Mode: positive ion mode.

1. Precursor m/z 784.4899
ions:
- [73.0650, 27]
- [87.0442, 201, "C4H7O2+"]
- [89.0598, 1000, "C4H9O2+ (piece *CCOCCO)"]
- [131.0703, 47, "C6H11O3+"]
- [133.0860, 521]
- [175.0966, 28]
- [177.1122, 120, "C8H17O4+ (piece *CCOCCOCCOCCO)"]
Result: Likely HO-PEG17-OH, OCCOCCOCCOCCOCCOCCOCCOCCOCCOCCOCCOCCOCCOCCOCCOCCOCCO (C34H70O18, [M+NH4]+). Likely class: Organooxygen compounds. Retention time: 199 s.
Chance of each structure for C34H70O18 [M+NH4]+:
0.87 HO-PEG17-OH, OCCOCCOCCOCCOCCOCCOCCOCCOCCOCCOCCOCCOCCOCCOCCOCCOCCO
0.13 other

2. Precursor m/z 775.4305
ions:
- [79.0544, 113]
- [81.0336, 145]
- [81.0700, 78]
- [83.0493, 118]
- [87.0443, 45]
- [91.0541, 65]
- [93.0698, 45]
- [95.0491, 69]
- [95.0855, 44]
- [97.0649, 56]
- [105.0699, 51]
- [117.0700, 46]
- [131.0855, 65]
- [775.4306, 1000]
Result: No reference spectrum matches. No formula scored well. Small ions: 131.0855 C10H11+, 117.0700 C9H9+, 105.0699 C8H9+, 97.0649 C6H9O+, 95.0855 C7H11+, 95.0491 C6H7O+, 93.0698 C7H9+, 91.0541 C7H7+, 87.0443 C4H7O2+, 83.0493 C5H7O+, 81.0700 C6H9+, 81.0336 C5H5O+, 79.0544 C6H7+. Possible markers: 91.0541 (benzyl or tropylium). Retention time: 199 s.

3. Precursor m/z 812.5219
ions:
- [79.0545, 40, "C6H7+"]
- [81.0337, 67, "C5H5O+"]
- [83.0493, 41, "C5H7O+"]
- [87.0442, 273, "C4H7O2+"]
- [89.0598, 1000, "C4H9O2+"]
- [95.0491, 32]
- [103.0390, 289, "C4H7O3+"]
- [117.0911, 34]
- [131.0704, 70, "C6H11O3+"]
- [133.0860, 551]
- [147.0651, 40]
- [175.0972, 44, "C8H15O4+"]
- [177.1123, 132, "C8H17O4+"]
- [447.3463, 45]
Result: Ion C36H78NO18+, likely [M+NH4]+ of C36H74O18; structure open. This scan alone may not settle the call. Retention time: 200 s.
Chance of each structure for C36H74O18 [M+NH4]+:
0.29 CCC(COCCOCCOCCOCCOCCO)(COCCOCCOCCOCCOCCO)COCCOCCOCCOCCOCCO
0.04 CCC(COCCOCCOCCOCCO)(COCCOCCOCCOCCO)COCCOCCOCCOCCOCCOCCOCCO (in silico)
0.03 CCC(CO)(COCCOCCOCCOCCOCCOCCOCCO)COCCOCCOCCOCCOCCOCCOCCOCCO (in silico)
0.64 other

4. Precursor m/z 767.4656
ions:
- [73.0650, 30]
- [79.0546, 34]
- [81.0336, 47, "C5H5O+"]
- [83.0494, 24]
- [87.0442, 228, "C4H7O2+"]
- [89.0598, 1000, "C4H9O2+ (piece *CCOCCO)"]
- [90.0630, 23]
- [103.0389, 49, "C4H7O3+"]
- [117.0911, 27]
- [131.0702, 58, "C6H11O3+"]
- [133.0860, 533]
- [175.0971, 34]
- [177.1122, 99, "C8H17O4+ (piece *CCOCCOCCOCCO)"]
- [447.3470, 36]
Result: Likely HO-PEG17-OH, OCCOCCOCCOCCOCCOCCOCCOCCOCCOCCOCCOCCOCCOCCOCCOCCOCCO (C34H70O18, [M+H]+). Retention time: 201 s.
Chance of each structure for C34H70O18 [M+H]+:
0.79 HO-PEG17-OH, OCCOCCOCCOCCOCCOCCOCCOCCOCCOCCOCCOCCOCCOCCOCCOCCOCCO
0.21 other

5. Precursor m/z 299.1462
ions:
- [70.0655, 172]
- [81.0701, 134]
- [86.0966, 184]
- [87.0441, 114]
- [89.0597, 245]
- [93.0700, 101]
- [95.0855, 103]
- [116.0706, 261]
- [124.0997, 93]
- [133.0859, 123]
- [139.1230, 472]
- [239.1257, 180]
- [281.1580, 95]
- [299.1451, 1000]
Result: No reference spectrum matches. Candidate ion formulas, none certain: C11H19N6O4+ 0.25. Precursor loses C2H4O2 to 239.1257. Small ions: 139.1230 C8H15N2+, 116.0706 C5H10NO2+, 95.0855 C7H11+, 93.0700 C7H9+, 89.0597 C4H9O2+, 87.0441 C4H7O2+, 86.0966 C5H12N+, 81.0701 C6H9+, 70.0655 C4H8N+. Possible markers: 89.0597 (polyethylene glycol unit), 86.0966 (leucine or isoleucine immonium), 70.0655 (proline immonium). Retention time: 201 s.

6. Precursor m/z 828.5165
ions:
- [73.0651, 30]
- [87.0442, 235, "C4H7O2+"]
- [89.0598, 1000, "C4H9O2+ (piece *CCOCCO)"]
- [117.0909, 21]
- [131.0704, 56, "C6H11O3+"]
- [133.0860, 535]
- [175.0966, 32]
- [177.1122, 121, "C8H17O4+ (piece *CCOCCOCCOCCO)"]
Result: Likely OCCOCCOCCOCCOCCOCCOCCOCCOCCOCCOCCOCCOCCOCCOCCOCCOCCOCCO (C36H74O19, [M+NH4]+). Retention time: 203 s.
Chance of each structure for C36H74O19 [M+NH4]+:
0.70 OCCOCCOCCOCCOCCOCCOCCOCCOCCOCCOCCOCCOCCOCCOCCOCCOCCOCCO
0.30 other

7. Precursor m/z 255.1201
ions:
- [69.0702, 31, "C5H9+"]
- [83.0106, 27, "C2H4NaO2+"]
- [84.9598, 28]
- [85.0286, 28, "C4H5O2+"]
- [95.0856, 243, "C7H11+"]
- [101.0598, 55, "C5H9O2+"]
- [105.0700, 26, "C8H9+"]
- [113.0962, 47, "C7H13O+"]
- [173.1174, 105, "C9H17O3+ loss of C2H3NaO2"]
- [174.0727, 25]
- [195.0992, 57, "C9H16NaO3+ loss of C2H4O2"]
- [232.9283, 63]
- [250.9388, 39]
- [255.1201, 1000, "C11H20NaO5+ (precursor)"]
Result: Ion C11H20NaO5+, likely [M+Na]+ of C11H20O5; structure open. This scan alone may not settle the call. Retention time: 204 s.

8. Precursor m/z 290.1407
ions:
- [81.0701, 72, "C6H9+"]
- [85.0285, 119, "C4H5O2+"]
- [93.0699, 60, "C7H9+"]
- [107.0855, 69, "C8H11+"]
- [109.1012, 71, "C8H13+"]
- [132.0114, 293, "C4H6NO2S+"]
- [157.1046, 95, "C9H17S+"]
- [184.1155, 299, "C10H18NS+"]
- [187.0784, 156, "C9H15O2S+"]
- [226.1261, 142, "C12H20NOS+ loss of CH2O2 + H2O"]
- [230.1209, 1000, "C11H20NO2S+ loss of C2H4O2"]
- [244.1364, 648, "C12H22NO2S+ loss of CH2O2"]
- [267.0540, 71]
- [290.1414, 574, "C13H24NO4S+ (precursor)"]
Result: Best ion formula, uncertain: C13H24NO4S+. Likely class: Carboxylic acids and derivatives. Retention time: 205 s.

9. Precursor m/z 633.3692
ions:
- [73.0286, 45, "C3H5O2+"]
- [87.0441, 1000, "C4H7O2+"]
- [89.0597, 380, "C4H9O2+"]
- [113.0596, 24]
- [115.0753, 120, "C6H11O2+"]
- [131.0703, 44, "C6H11O3+"]
- [133.0859, 199]
- [177.1122, 41, "C8H17O4+"]
Result: Best ion formula, uncertain: C28H57O15+. Retention time: 207 s.
Chance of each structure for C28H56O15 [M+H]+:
0.35 CC(=O)OCCOCCOCCOCCOCCOCCOCCOCCOCCOCCOCCOCCOCCO
0.19 COC(=O)CCOCCOCCOCCOCCOCCOCCOCCOCCOCCOCCOCCOCCO
0.46 other

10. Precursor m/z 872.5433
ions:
- [73.0286, 20]
- [73.0650, 29]
- [87.0441, 302, "C4H7O2+"]
- [89.0597, 1000, "C4H9O2+ (piece *CCOCCO)"]
- [103.0389, 45, "C4H7O3+"]
- [107.0702, 23]
- [117.0910, 28]
- [131.0703, 74, "C6H11O3+"]
- [133.0859, 553]
- [175.0965, 45, "C8H15O4+"]
- [177.1121, 131, "C8H17O4+ (piece *CCOCCOCCOCCO)"]
- [447.3472, 30]
Result: Likely OCCOCCOCCOCCOCCOCCOCCOCCOCCOCCOCCOCCOCCOCCOCCOCCOCCOCCOCCO (C38H78O20, [M+NH4]+). Retention time: 207 s.
Chance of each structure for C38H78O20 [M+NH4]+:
0.73 OCCOCCOCCOCCOCCOCCOCCOCCOCCOCCOCCOCCOCCOCCOCCOCCOCCOCCOCCO
0.27 other

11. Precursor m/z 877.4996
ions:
- [79.0544, 503, "C6H7+"]
- [81.0336, 712, "C5H5O+"]
- [81.0699, 229, "C6H9+"]
- [83.0493, 508, "C5H7O+"]
- [91.0542, 234, "C7H7+"]
- [93.0698, 238, "C7H9+"]
- [95.0491, 331, "C6H7O+"]
- [95.0854, 194, "C7H11+"]
- [105.0699, 256, "C8H9+"]
- [107.0488, 276, "C7H7O+"]
- [107.0854, 187, "C8H11+"]
- [117.0697, 207, "C9H9+"]
- [131.0853, 256, "C10H11+"]
- [877.4960, 1000, "C38H78NaO20+ (precursor)"]
Result: Tentatively OCCOCCOCCOCCOCCOCCOCCOCCOCCOCCOCCOCCOCCOCCOCCOCCOCCOCCOCCO (C38H78O20, [M+Na]+). This ion alone may not settle the call. Retention time: 207 s.

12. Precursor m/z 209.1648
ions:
- [56.9652, 44]
- [83.0492, 45, "C5H7O+"]
- [84.0809, 58, "C5H10N+"]
- [84.9598, 120]
- [86.0965, 65, "C5H12N+"]
- [111.0441, 79]
- [121.0648, 166, "C8H9O+ loss of C4H12N2"]
- [137.1073, 168, "C8H13N2+ loss of C4H8O"]
- [163.1230, 1000, "C10H15N2+ loss of C2H6O"]
- [165.1386, 51, "C10H17N2+ loss of C2H4O"]
- [185.9691, 91]
- [186.9651, 96]
- [188.0468, 44]
- [209.1649, 922, "C12H21N2O+ (precursor)"]
Result: Best ion formula, uncertain: C12H21N2O+. Retention time: 208 s.

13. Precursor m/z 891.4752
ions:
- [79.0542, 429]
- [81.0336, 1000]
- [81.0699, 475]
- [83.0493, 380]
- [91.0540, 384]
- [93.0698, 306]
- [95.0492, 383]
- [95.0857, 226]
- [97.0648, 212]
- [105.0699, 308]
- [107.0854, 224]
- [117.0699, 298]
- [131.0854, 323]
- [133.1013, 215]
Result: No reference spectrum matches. No formula scored well. Small ions: 131.0854 C10H11+, 117.0699 C9H9+, 107.0854 C8H11+, 105.0699 C8H9+, 97.0648 C6H9O+, 95.0857 C7H11+, 95.0492 C6H7O+, 93.0698 C7H9+, 91.0540 C7H7+, 83.0493 C5H7O+, 81.0699 C6H9+, 81.0336 C5H5O+, 79.0542 C6H7+. Possible markers: 91.0540 (benzyl or tropylium). Retention time: 209 s.

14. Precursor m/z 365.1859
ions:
- [70.0654, 17]
- [87.0441, 117, "C4H7O2+"]
- [89.0597, 28]
- [91.0541, 14]
- [93.0699, 39, "C7H9+"]
- [97.0760, 62, "C5H9N2+"]
- [103.0542, 22, "C8H7+"]
- [121.0648, 353, "C8H9O+"]
- [122.0679, 14]
- [131.0492, 17]
- [217.1341, 14]
- [245.1283, 430, "C14H17N2O2+"]
- [246.1316, 36]
- [365.1864, 1000, "C22H25N2O3+ (precursor)"]
Result: Best ion formula, uncertain: C22H25N2O3+. This ion alone may not settle the call. Retention time: 211 s.

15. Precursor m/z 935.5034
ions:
- [67.0545, 216, "C5H7+"]
- [79.0544, 598, "C6H7+"]
- [81.0336, 1000, "C5H5O+"]
- [81.0699, 296, "C6H9+"]
- [83.0493, 454, "C5H7O+"]
- [91.0544, 423, "C7H7+"]
- [93.0698, 226, "C7H9+"]
- [95.0490, 529, "C6H7O+"]
- [97.0646, 282, "C6H9O+"]
- [105.0702, 468, "C8H9+"]
- [107.0490, 239, "C7H7O+"]
- [123.0801, 220, "C8H11O+"]
- [131.0856, 388, "C10H11+"]
- [935.4947, 330, "C42H72N8NaO14+ (precursor)"]
Result: Best ion formula, uncertain: C42H72N8NaO14+. This ion alone may not settle the call. Retention time: 212 s.

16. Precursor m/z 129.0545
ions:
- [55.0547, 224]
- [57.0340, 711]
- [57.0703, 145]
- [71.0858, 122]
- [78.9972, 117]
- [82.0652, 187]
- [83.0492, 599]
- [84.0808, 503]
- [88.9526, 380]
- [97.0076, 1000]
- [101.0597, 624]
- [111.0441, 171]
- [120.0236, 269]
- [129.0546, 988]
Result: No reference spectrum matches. No formula scored well. Precursor loses H2O to 111.0441, CO to 101.0597, CH2O2 to 83.0492, C2H2O3 to 55.0547. Small ions: 111.0441 C6H7O2+, 101.0597 C5H9O2+, 83.0492 C5H7O+, 57.0703 C4H9+, 57.0340 C3H5O+, 55.0547 C4H7+. Retention time: 212 s.

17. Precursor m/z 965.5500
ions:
- [79.0544, 564, "C6H7+"]
- [81.0336, 1000, "C5H5O+"]
- [81.0700, 242, "C6H9+"]
- [83.0493, 505, "C5H7O+"]
- [89.0599, 485, "C4H9O2+"]
- [91.0542, 385, "C7H7+"]
- [93.0699, 278, "C7H9+"]
- [95.0491, 415, "C6H7O+"]
- [95.0856, 234, "C7H11+"]
- [105.0700, 291, "C8H9+"]
- [107.0492, 273, "C7H7O+"]
- [131.0856, 287, "C10H11+"]
- [133.1013, 220]
- [965.5477, 609, "C44H85O22+ (precursor)"]
Result: Ion C44H85O22+, likely [2M+H]+ of C22H42O11; structure open. This ion alone may not settle the call. Retention time: 213 s.

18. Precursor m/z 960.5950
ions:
- [73.0286, 22]
- [73.0650, 34]
- [87.0441, 287, "C4H7O2+"]
- [89.0597, 1000, "C4H9O2+ (piece *CCOCCO)"]
- [107.0702, 25]
- [117.0909, 29]
- [131.0702, 62, "C6H11O3+"]
- [133.0858, 546]
- [175.0964, 40, "C8H15O4+"]
- [177.1120, 127, "C8H17O4+ (piece *CCOCCOCCOCCO)"]
- [447.3460, 34]
Result: Likely OCCOCCOCCOCCOCCOCCOCCOCCOCCOCCOCCOCCOCCOCCOCCOCCOCCOCCOCCOCCOCCO (C42H86O22, [M+NH4]+). Likely class: Organooxygen compounds. Retention time: 213 s.
Chance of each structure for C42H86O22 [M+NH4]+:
0.77 OCCOCCOCCOCCOCCOCCOCCOCCOCCOCCOCCOCCOCCOCCOCCOCCOCCOCCOCCOCCOCCO
0.23 other

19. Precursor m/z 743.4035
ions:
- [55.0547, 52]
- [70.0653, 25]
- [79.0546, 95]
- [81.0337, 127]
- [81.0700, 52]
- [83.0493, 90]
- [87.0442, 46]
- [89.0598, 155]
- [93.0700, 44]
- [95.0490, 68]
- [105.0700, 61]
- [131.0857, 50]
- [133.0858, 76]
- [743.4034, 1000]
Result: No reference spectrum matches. No formula scored well. Small ions: 131.0857 C10H11+, 105.0700 C8H9+, 95.0490 C6H7O+, 93.0700 C7H9+, 89.0598 C4H9O2+, 87.0442 C4H7O2+, 83.0493 C5H7O+, 81.0700 C6H9+, 81.0337 C5H5O+, 79.0546 C6H7+, 70.0653 C4H8N+, 55.0547 C4H7+. Possible markers: 89.0598 (polyethylene glycol unit), 70.0653 (proline immonium). Retention time: 215 s.

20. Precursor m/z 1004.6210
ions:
- [73.0287, 25]
- [73.0650, 41, "C4H9O+"]
- [87.0441, 292, "C4H7O2+"]
- [89.0597, 1000, "C4H9O2+ (piece *CCOCCO)"]
- [107.0702, 25]
- [113.0595, 24]
- [117.0909, 30]
- [131.0703, 67, "C6H11O3+"]
- [133.0859, 546]
- [175.0964, 35]
- [177.1121, 122, "C8H17O4+ (piece *CCOCCOCCOCCO)"]
- [447.3470, 31]
Result: Likely OCCOCCOCCOCCOCCOCCOCCOCCOCCOCCOCCOCCOCCOCCOCCOCCOCCOCCOCCOCCOCCOCCO (C44H90O23, [M+NH4]+). Retention time: 216 s.
Chance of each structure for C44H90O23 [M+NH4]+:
0.75 OCCOCCOCCOCCOCCOCCOCCOCCOCCOCCOCCOCCOCCOCCOCCOCCOCCOCCOCCOCCOCCOCCO
0.25 other

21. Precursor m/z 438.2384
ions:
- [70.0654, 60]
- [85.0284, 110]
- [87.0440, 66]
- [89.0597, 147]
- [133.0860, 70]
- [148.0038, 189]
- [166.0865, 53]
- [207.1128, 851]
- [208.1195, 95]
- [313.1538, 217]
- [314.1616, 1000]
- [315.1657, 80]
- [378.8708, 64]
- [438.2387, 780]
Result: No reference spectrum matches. Candidate ion formulas, none certain: C25H32N3O4+ 0.38. Small ions: 89.0597 C4H9O2+, 87.0440 C4H7O2+, 85.0284 C4H5O2+, 70.0654 C4H8N+. Retention time: 216 s.

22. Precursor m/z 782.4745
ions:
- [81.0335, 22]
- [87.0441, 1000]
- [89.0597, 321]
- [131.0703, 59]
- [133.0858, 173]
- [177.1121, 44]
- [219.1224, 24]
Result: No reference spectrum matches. No formula scored well. Small ions: 131.0703 C6H11O3+, 89.0597 C4H9O2+, 87.0441 C4H7O2+. Possible markers: 89.0597 (polyethylene glycol unit). Retention time: 218 s.

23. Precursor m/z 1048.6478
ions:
- [73.0286, 23]
- [73.0650, 36]
- [87.0440, 322, "C4H7O2+"]
- [89.0597, 1000, "C4H9O2+"]
- [107.0702, 25]
- [113.0596, 27]
- [117.0909, 30]
- [131.0702, 70, "C6H11O3+"]
- [133.0858, 530]
- [175.0963, 35]
- [177.1120, 114, "C8H17O4+"]
- [447.3471, 33]
Result: Tentatively OCCOCCOCCOCCOCCOCCOCCOCCOCCOCCOCCOCCOCCOCCOCCOCCOCCOCCOCCOCCOCCOCCOCCO (C46H94O24, [M+NH4]+). This scan alone may not settle the call. Retention time: 218 s.
Chance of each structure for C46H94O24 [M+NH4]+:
0.61 OCCOCCOCCOCCOCCOCCOCCOCCOCCOCCOCCOCCOCCOCCOCCOCCOCCOCCOCCOCCOCCOCCOCCO
0.39 other

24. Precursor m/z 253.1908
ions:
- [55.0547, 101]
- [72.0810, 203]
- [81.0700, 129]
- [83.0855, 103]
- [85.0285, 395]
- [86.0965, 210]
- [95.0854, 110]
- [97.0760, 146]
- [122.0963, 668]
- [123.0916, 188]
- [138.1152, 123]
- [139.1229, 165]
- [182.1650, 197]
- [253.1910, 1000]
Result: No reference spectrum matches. Candidate ion formulas, none certain: C14H25N2O2+ 0.44. Small ions: 139.1229 C8H15N2+, 123.0916 C7H11N2+, 122.0963 C8H12N+, 97.0760 C5H9N2+, 95.0854 C7H11+, 86.0965 C5H12N+, 85.0285 C4H5O2+, 83.0855 C6H11+, 81.0700 C6H9+, 72.0810 C4H10N+, 55.0547 C4H7+. Possible markers: 86.0965 (leucine or isoleucine immonium). Retention time: 218 s.

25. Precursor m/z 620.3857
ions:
- [57.0340, 35]
- [59.0495, 22]
- [70.0654, 27]
- [73.0286, 52, "C3H5O2+"]
- [73.0650, 23]
- [87.0441, 168, "C4H7O2+"]
- [89.0597, 441, "C4H9O2+"]
- [101.0597, 1000, "C5H9O2+"]
- [102.0625, 25]
- [131.0703, 23]
- [133.0859, 243]
- [145.0856, 28]
- [177.1122, 53, "C8H17O4+"]
- [213.1227, 20]
Result: Tentatively CCOC(=O)CCOCCOCCOCCOCCOCCOCCOCCOCCOCCOCCOCCO (C27H54O14, [M+NH4]+). Retention time: 220 s.
Chance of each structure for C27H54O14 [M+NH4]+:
0.51 CCOC(=O)CCOCCOCCOCCOCCOCCOCCOCCOCCOCCOCCOCCO
0.03 CCC(=O)OCCOCCOCCOCCOCCOCCOCCOCCOCCOCCOCCOCCO (in silico)
0.46 other

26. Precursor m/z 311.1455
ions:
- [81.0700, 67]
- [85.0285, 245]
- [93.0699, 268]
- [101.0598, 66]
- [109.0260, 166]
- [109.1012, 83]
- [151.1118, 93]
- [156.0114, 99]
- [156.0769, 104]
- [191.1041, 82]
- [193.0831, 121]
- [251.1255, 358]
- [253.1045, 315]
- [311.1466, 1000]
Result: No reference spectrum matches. No formula scored well. Precursor loses C2H4O2 to 251.1255. Small ions: 151.1118 C10H15O+, 109.1012 C8H13+, 101.0598 C5H9O2+, 93.0699 C7H9+, 85.0285 C4H5O2+, 81.0700 C6H9+. Retention time: 223 s.

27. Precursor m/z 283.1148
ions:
- [70.0654, 51]
- [81.0701, 74, "C6H9+"]
- [86.0965, 45]
- [89.0597, 776, "C4H9O2+"]
- [95.0855, 81, "C7H11+"]
- [121.1011, 58, "C9H13+"]
- [133.0859, 325]
- [177.1123, 59, "C8H17O4+"]
- [183.0777, 49]
- [205.0907, 131]
- [223.0945, 279, "C10H16NaO4+ loss of C2H4O2"]
- [236.9486, 62]
- [259.9652, 46]
- [283.1148, 1000, "C12H20NaO6+ (precursor)"]
Result: Ion C12H20NaO6+, likely [M+Na]+ of C12H20O6; structure open. Retention time: 224 s.

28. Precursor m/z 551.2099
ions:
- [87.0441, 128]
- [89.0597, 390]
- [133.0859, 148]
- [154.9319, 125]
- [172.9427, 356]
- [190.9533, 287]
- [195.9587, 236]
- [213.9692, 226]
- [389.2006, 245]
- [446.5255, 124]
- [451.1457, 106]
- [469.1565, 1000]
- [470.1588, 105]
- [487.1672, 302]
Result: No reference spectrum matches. No formula scored well. Small ions: 89.0597 C4H9O2+, 87.0441 C4H7O2+. Possible markers: 89.0597 (polyethylene glycol unit). Retention time: 224 s.

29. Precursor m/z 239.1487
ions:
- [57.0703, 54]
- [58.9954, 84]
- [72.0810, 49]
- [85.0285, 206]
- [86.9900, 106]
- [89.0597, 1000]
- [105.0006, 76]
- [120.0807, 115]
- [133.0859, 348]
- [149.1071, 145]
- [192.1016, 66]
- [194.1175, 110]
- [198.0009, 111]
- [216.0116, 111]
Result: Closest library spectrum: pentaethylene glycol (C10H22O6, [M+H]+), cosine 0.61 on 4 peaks; too weak to name it. Candidate ion formulas, none certain: C10H23O6+ 0.27. Small ions: 149.1071 C9H13N2+, 120.0807 C8H10N+, 89.0597 C4H9O2+, 57.0703 C4H9+. Possible markers: 89.0597 (polyethylene glycol unit). Retention time: 225 s.

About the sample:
Sample origin: Homo sapiens
Mass spectrometer: Q Exactive
Study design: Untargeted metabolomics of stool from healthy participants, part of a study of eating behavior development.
Clinical group: healthy
Material: stool
Extract: ethanol-water (9:1)
Method: C18 RP-UHPLC, Q Exactive, positive mode
Project: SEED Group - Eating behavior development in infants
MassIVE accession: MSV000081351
